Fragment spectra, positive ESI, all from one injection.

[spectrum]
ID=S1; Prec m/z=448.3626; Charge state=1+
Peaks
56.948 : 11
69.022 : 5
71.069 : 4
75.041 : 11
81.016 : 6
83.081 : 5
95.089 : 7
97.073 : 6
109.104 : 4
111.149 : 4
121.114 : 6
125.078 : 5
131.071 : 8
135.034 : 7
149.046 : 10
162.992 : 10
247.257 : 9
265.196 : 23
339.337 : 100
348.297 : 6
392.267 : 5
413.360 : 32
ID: Ion formula probably C24H50NO6+. A better scan would help confirm this. RT = 17.3 min

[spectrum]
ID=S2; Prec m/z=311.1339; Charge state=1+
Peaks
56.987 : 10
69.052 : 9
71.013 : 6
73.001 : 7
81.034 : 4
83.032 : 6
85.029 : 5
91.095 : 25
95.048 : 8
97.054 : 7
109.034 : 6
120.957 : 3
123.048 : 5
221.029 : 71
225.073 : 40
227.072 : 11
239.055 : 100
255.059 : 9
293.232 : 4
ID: Likely metal adduct ion. A better scan would help confirm this. Estimated probability 0.85. RT = 17.3 min

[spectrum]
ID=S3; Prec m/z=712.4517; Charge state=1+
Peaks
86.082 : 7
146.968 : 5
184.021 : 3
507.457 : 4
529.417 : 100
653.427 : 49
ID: A weak lead: PC 28:2;O, C36H68NO9P, [M+Na]+. This ion alone may not settle the call. Estimated probability 0.68. RT = 17.3 min

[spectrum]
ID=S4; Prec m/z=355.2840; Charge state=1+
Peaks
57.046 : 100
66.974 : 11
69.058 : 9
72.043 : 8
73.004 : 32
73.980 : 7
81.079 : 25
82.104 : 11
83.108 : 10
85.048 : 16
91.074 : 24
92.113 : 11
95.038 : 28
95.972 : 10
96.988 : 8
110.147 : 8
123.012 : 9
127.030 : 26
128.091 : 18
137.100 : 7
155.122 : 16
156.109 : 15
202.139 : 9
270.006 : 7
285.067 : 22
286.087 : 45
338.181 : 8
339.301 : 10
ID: Ion formula probably C21H39O4+. A better scan would help confirm this. Much of the strong signal is not assigned to this ion. RT = 17.3 min

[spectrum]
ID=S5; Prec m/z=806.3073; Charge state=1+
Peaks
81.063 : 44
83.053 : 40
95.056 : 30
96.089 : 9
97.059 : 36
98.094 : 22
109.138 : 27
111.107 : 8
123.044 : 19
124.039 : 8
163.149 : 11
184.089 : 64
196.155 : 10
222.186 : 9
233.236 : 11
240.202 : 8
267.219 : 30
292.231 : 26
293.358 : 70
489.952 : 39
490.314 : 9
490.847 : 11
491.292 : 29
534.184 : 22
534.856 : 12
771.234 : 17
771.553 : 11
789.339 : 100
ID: Formula: undetermined. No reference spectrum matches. RT = 17.3 min

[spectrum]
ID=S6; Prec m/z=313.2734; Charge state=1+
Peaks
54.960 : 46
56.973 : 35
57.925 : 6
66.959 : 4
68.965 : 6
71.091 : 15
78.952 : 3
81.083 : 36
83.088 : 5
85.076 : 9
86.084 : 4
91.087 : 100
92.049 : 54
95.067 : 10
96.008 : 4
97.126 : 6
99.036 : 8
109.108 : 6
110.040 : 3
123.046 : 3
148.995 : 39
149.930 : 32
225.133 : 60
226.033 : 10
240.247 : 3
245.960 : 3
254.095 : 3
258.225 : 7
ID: Formula: undetermined. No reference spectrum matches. RT = 17.4 min

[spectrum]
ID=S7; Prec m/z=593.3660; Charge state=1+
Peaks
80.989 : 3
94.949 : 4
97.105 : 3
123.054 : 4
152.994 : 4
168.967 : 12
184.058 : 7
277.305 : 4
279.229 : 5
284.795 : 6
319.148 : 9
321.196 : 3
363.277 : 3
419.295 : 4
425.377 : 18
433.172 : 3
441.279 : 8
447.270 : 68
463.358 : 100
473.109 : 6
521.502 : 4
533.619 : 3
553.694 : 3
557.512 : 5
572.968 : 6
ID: Ion formula probably C31H54NaO9+. A better scan would help confirm this. RT = 17.4 min

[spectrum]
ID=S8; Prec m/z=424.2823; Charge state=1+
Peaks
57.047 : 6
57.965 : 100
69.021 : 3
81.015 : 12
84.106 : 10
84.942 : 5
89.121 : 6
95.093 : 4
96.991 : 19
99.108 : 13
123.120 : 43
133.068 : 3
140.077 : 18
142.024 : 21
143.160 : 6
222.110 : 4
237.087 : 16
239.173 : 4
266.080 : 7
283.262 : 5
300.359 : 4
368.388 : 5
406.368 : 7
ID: Ion formula probably C20H43NO6P+. RT = 17.4 min

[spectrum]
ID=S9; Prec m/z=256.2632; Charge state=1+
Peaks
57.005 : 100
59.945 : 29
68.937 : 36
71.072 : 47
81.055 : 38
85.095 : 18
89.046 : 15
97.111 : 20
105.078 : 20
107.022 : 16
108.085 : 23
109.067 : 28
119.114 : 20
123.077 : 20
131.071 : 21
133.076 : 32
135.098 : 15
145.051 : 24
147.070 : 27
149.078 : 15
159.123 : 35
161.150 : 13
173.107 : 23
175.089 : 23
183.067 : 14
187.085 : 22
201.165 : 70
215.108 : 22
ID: Ion formula probably C16H34NO+. A better scan would help confirm this. Much of the strong signal is not assigned to this ion. RT = 17.4 min

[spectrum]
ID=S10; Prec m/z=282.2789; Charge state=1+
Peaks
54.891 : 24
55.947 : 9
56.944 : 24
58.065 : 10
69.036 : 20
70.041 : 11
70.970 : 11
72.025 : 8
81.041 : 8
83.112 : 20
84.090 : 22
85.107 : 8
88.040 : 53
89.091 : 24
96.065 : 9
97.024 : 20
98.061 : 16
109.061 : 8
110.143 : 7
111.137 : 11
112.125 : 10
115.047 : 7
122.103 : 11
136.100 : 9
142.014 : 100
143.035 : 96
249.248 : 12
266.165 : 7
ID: Ion formula probably C18H36NO+. Much of the strong signal is not assigned to this ion. RT = 17.5 min

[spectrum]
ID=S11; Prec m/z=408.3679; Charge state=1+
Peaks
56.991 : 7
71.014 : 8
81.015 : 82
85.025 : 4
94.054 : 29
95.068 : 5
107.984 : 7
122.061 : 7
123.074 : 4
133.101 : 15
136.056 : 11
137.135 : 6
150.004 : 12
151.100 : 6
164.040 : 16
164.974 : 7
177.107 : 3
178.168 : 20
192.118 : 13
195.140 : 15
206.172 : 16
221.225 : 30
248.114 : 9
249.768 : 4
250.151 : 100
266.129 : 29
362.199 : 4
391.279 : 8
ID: Ion formula probably C22H50NO5+. A better scan would help confirm this. Much of the strong signal is not assigned to this ion. RT = 17.5 min

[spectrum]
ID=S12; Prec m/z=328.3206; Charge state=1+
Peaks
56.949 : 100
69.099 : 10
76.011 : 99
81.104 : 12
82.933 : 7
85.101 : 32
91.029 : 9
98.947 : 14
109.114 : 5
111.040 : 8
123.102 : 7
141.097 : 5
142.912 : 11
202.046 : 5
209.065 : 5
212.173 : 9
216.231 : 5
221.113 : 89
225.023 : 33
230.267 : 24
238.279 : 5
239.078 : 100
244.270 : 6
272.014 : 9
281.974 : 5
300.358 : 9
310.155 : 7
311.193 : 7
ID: Formula: undetermined. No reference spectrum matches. RT = 17.5 min

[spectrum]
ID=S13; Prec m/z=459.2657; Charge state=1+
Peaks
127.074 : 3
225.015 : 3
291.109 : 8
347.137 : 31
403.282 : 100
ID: Likely siloxane background ion. A better scan would help confirm this. Estimated probability 0.93. RT = 17.5 min

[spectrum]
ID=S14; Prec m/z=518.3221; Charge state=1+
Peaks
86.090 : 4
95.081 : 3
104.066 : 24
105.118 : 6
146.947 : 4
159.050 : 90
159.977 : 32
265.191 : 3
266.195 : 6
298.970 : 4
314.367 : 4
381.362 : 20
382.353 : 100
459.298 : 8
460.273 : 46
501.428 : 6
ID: Ion formula probably C24H50NNaO7P+. A better scan would help confirm this. RT = 17.5 min

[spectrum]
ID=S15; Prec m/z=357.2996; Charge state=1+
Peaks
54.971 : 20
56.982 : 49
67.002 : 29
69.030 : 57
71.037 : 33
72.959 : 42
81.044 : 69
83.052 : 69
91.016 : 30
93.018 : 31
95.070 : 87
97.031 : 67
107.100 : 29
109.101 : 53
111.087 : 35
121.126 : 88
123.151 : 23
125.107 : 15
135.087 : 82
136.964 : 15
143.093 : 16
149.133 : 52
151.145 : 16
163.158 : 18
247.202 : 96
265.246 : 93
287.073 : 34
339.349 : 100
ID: Ion formula probably C21H41O4+. Much of the strong signal is not assigned to this ion. RT = 17.5 min

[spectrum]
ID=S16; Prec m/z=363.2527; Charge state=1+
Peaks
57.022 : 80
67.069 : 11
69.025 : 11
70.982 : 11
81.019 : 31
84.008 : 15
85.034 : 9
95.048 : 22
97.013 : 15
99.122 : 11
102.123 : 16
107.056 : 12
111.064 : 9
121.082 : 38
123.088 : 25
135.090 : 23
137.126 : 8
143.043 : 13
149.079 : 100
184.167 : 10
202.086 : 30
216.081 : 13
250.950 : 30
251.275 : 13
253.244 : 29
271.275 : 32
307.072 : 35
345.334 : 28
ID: Ion formula probably C22H35O4+. Much of the strong signal is not assigned to this ion. RT = 17.5 min

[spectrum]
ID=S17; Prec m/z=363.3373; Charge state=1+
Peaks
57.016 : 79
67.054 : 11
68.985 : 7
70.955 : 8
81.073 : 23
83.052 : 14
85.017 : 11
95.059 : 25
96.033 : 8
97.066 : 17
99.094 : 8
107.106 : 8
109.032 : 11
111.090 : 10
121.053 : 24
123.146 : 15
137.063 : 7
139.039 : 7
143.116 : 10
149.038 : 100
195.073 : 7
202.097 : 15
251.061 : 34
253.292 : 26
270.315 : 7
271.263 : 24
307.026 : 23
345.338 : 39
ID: Formula: undetermined. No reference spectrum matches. RT = 17.5 min

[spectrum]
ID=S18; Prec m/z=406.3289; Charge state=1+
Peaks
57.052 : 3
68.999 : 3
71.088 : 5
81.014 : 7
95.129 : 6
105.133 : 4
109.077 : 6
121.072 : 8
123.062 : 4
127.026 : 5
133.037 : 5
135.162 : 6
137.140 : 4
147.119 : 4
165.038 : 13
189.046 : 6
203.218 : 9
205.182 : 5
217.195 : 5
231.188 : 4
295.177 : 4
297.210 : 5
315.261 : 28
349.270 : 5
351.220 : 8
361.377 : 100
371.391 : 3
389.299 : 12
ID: Ion formula probably C23H45NNaO3+. This ion alone may not settle the call. Much of the strong signal is not assigned to this ion. RT = 17.5 min

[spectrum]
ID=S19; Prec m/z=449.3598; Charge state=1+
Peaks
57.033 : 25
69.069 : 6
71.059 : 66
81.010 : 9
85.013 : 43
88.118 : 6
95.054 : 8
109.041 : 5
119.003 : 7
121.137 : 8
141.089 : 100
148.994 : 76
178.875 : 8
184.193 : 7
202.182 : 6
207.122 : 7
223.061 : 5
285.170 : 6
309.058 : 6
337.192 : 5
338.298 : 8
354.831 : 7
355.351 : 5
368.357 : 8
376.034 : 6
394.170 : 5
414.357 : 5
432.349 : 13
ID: Ion formula probably C26H50NaO4+. This ion alone may not settle the call. Much of the strong signal is not assigned to this ion. RT = 17.5 min

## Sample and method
Organism or sample type: Homo sapiens
Acquired on: Orbitrap Eclipse
Study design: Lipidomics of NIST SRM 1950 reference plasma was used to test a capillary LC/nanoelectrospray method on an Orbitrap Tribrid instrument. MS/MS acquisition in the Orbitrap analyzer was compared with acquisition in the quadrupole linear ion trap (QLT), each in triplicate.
Method: MS/MS in quadrupole linear ion trap
Material: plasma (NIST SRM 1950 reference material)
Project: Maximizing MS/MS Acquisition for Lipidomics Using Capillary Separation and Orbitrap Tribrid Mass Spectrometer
